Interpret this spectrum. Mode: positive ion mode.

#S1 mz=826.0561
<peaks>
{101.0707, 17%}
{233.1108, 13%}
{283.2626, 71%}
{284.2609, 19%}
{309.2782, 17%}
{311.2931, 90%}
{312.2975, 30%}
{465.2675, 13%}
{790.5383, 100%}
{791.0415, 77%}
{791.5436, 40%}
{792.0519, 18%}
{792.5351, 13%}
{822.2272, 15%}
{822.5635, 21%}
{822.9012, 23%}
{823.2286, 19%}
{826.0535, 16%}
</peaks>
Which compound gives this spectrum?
Low-mass fragments fit 101.0707 C4H9N2O+. Retention 9.4 min.

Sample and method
Source: Homo sapiens
Mass spectrometer: maXis
Study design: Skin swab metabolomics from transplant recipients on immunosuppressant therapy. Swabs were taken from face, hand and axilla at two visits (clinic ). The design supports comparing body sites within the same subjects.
Side: Left
Time: lab visit
Clinical group: transplant recipients, chronic illness
Extract: methanol 100%
Treatment: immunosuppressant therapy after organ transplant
Material: hand skin swab
Method: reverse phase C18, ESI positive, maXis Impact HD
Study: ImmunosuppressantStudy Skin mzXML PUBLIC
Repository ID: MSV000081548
